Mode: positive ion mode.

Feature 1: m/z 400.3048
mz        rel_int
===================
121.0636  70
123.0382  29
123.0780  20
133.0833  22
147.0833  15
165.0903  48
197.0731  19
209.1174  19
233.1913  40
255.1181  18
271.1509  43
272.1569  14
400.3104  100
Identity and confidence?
Ion formula probably C22H42NO5+. A better scan would help confirm this. Retention time: 10.5 min.
Annotated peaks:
- 271.1509 = C14H23O5+
- 209.1174 = C12H17O3+
- 165.0903 = C10H13O2+
- 121.0636 = C8H9O+
Possible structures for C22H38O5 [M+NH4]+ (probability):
- misoprostol, CCCCC(C)(O)CC=CC1C(O)CC(=O)C1CCCCCCC(=O)OC, p=28%
- none of these, p=72%

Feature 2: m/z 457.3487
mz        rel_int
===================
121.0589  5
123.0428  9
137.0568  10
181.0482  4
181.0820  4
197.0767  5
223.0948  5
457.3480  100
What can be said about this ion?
Ion formula probably C26H49O6+. A better scan would help confirm this. Retention time: 11.7 min.

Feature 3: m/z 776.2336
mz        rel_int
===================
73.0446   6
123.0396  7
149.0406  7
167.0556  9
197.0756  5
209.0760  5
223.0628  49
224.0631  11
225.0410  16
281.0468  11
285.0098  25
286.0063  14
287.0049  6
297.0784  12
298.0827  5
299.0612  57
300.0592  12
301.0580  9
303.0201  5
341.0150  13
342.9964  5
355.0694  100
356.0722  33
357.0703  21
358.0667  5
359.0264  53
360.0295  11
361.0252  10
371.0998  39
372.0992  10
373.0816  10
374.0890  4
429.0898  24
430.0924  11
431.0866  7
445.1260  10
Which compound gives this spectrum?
Likely siloxane background ion. Retention time: 9.7 min.

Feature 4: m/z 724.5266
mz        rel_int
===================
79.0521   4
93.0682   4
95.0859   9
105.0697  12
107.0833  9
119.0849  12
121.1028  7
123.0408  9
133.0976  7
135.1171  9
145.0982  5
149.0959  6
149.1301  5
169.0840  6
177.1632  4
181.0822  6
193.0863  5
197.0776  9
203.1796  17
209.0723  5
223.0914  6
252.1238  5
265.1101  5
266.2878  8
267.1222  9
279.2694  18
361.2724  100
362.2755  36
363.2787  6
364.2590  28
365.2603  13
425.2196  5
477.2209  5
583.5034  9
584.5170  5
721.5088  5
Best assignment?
Tentatively the lipid PE O-36:5 (C41H74NO7P, [M+H]+). Retention time: 9.6 min.
Annotated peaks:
- 584.5170 = C35H71NO3P+
- 583.5034 = C39H67O3+
- 364.2590 = C18H39NO4P+
- 361.2724 = C23H37O3+
- 279.2694 = C19H35O+
- 252.1238 = C13H18NO4+
- 203.1796 = C15H23+
- 193.0863 = C11H13O3+
- 177.1632 = C13H21+
- 169.0840 = C9H13O3+
- 149.0959 = C10H13O+
- 135.1171 = C10H15+
- 119.0849 = C9H11+
- 105.0697 = C8H9+
- 95.0859 = C7H11+
- 93.0682 = C7H9+

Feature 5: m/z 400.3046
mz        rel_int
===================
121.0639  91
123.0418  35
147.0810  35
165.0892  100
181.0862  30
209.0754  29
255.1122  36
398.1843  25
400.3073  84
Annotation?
Likely formula C22H38O5 ([M+NH4]+, ion C22H42NO5+). A better scan would help confirm this. Retention time: 11.0 min.
Annotated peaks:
- 400.3073 = C22H42NO5+ (precursor)
- 181.0862 = C10H13O3+
- 165.0892 = C10H13O2+
- 147.0810 = C10H11O+
- 121.0639 = C8H9O+
Possible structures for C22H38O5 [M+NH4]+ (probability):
- Triton X-45(n=4), CC(C)(C)CC(C)(C)c1ccc(OCCOCCOCCOCCO)cc1, p=37%
- none of these, p=63%

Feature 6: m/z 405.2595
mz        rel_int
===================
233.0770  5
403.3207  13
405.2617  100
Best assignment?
Ion formula probably C22H38NaO5+. A better scan would help confirm this. Retention time: 8.0 min.

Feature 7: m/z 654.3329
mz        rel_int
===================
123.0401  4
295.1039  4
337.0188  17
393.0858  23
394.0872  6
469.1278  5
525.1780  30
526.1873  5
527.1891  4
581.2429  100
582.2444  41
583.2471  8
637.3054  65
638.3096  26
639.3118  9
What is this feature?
Ion formula probably C33H54NO8P2+. This spectrum alone may not be enough to confirm it. Retention time: 8.1 min.
Annotated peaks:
- 637.3054 = C33H51O8P2+
- 581.2429 = C29H43O8P2+
- 525.1780 = C25H35O8P2+
- 393.0858 = C15H23O8P2+
Possible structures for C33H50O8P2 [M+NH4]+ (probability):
- CC(C)(C)c1ccc(OP2(=O)OCC3(CO2)COP(=O)(Oc2ccc(C(C)(C)C)cc2C(C)(C)C)OC3)c(C(C)(C)C)c1, p=30%
- none of these, p=70%

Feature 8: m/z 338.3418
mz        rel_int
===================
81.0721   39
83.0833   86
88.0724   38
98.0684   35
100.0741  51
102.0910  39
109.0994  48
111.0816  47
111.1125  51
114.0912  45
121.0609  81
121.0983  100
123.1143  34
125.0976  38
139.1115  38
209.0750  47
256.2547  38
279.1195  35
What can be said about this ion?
Composition C22H44NO+; not identified further. A better scan would help confirm this. Some main peaks are unassigned, so the spectrum may be mixed. Retention time: 9.7 min.

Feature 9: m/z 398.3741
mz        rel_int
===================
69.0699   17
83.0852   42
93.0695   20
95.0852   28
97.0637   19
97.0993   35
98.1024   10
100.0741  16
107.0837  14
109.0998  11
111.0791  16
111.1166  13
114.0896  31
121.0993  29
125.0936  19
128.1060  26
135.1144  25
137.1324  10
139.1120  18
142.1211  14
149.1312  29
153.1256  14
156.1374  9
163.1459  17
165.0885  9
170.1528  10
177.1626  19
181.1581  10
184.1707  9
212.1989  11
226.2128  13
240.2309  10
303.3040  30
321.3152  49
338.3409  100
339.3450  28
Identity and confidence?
By mass alone: 137.1324 C10H17+, 111.1166 C8H15+, 95.0852 C7H11+, 93.0695 C7H9+, 83.0852 C6H11+, 69.0699 C5H9+. Ranked ion formulas (unconfirmed): C23H48N3O2+ (score 0.18, explains 76%). Retention time: 9.2 min.

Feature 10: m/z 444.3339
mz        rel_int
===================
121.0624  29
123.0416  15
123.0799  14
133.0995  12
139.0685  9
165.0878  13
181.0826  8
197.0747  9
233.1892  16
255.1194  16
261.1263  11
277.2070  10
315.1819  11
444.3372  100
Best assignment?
Composition C24H46NO6+; not identified further. A better scan would help confirm this. Retention time: 10.3 min.

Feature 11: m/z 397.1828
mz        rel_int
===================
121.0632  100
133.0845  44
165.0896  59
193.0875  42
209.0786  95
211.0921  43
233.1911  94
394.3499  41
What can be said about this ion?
[M+H]+ of C21H26F2O5; best candidate, uncertain: CC12C=CC(=O)C=C1C(F)CC1C3CCC(O)(C(=O)CO)C3(C)CC(O)C12F. Retention time: 10.8 min.
Annotated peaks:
- 209.0786 = C11H13O4+
- 193.0875 = C8H14FO4+
- 165.0896 = C10H13O2+
- 121.0632 = C8H9O+
Possible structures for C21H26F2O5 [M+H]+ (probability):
- CC12C=CC(=O)C=C1C(F)CC1C3CCC(O)(C(=O)CO)C3(C)CC(O)C12F, p=59%
- none of these, p=41%

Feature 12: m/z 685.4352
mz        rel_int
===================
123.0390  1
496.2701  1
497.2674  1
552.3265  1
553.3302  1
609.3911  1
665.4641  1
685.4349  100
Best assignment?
Ion formula probably C42H63NaO4P+. This ion alone may not settle the call. Retention time: 10.9 min.

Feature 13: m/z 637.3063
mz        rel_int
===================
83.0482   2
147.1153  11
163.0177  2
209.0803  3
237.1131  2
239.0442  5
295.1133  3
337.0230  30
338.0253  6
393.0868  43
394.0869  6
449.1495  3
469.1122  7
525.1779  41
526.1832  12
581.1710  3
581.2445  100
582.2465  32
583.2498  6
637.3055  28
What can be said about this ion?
Ion formula probably C33H51O8P2+. Retention time: 8.1 min.
Annotated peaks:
- 637.3055 = C33H51O8P2+ (precursor)
- 581.2445 = C29H43O8P2+
- 525.1779 = C25H35O8P2+
- 469.1122 = C21H27O8P2+
- 393.0868 = C15H23O8P2+
- 147.1153 = C11H15+

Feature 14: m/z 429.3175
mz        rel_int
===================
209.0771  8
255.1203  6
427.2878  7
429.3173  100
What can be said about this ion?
Ion formula probably C24H45O6+. A better scan would help confirm this. Retention time: 11.4 min.

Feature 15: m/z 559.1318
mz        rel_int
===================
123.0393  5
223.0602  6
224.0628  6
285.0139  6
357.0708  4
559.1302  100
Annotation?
Likely siloxane background ion. A better scan would help confirm this. Retention time: 8.3 min.

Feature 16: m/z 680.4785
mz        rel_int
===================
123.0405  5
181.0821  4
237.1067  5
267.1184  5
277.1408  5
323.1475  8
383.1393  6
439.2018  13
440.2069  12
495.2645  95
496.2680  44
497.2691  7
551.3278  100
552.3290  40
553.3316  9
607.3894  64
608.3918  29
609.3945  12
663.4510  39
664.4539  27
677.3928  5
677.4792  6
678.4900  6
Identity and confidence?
[M+NH4]+ of C42H63O4P, probably Tris(2,4-di-tert-butylphenyl)phosphate, CC(C)(C)c1ccc(OP(=O)(Oc2ccc(C(C)(C)C)cc2C(C)(C)C)Oc2ccc(C(C)(C)C)cc2C(C)(C)C)c(C(C)(C)C)c1. Retention time: 10.9 min.
Annotated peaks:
- 663.4510 = C42H64O4P+
- 607.3894 = C38H56O4P+
- 551.3278 = C34H48O4P+
- 495.2645 = C30H40O4P+
- 439.2018 = C26H32O4P+
- 383.1393 = C22H24O4P+
- 267.1184 = C21H15+
Possible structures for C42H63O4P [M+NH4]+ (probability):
- Tris(2,4-di-tert-butylphenyl)phosphate, CC(C)(C)c1ccc(OP(=O)(Oc2ccc(C(C)(C)C)cc2C(C)(C)C)Oc2ccc(C(C)(C)C)cc2C(C)(C)C)c(C(C)(C)C)c1, p=80%
- none of these, p=20%

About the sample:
MS platform: maXis
This injection: run type: blank
Title: Urine Storage Study 5.16.22
